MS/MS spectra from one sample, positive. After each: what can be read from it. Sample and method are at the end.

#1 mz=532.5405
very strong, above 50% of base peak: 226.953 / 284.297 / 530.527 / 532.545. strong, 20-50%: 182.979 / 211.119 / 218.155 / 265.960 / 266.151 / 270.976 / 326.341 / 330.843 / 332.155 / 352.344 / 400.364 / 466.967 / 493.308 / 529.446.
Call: Tentative composition C34H71NNaO+. Another ion of the same compound would help confirm this. Much of the strong signal is not assigned to this ion. Elutes at 854 s.

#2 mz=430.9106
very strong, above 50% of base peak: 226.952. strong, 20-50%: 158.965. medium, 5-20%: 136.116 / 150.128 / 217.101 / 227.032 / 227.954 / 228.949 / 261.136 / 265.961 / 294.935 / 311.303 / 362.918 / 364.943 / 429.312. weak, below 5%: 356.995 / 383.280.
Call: Likely inorganic or metal-containing ion. This scan alone may not settle the call. Confidence 0.72. Elutes at 857 s.

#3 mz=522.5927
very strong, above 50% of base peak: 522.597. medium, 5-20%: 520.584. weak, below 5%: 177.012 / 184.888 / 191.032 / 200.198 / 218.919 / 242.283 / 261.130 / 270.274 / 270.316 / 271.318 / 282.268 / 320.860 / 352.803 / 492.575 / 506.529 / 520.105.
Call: Tentative composition C36H76N+. This scan alone may not settle the call. Elutes at 861 s.

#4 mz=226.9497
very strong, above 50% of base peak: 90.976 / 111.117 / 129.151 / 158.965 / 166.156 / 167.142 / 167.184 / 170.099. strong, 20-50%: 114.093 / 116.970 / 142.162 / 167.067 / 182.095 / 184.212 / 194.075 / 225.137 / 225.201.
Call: Formula: undetermined. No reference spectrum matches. Elutes at 862 s.

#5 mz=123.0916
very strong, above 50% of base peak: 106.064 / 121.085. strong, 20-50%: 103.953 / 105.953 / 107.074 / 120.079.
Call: C7H11N2+; most likely C7H10N2 as [M+H]+. No structure assigned. Elutes at 865 s.

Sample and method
Source: Streptococcus oralis
Instrument: maXis
Material: biofilm extract
Study: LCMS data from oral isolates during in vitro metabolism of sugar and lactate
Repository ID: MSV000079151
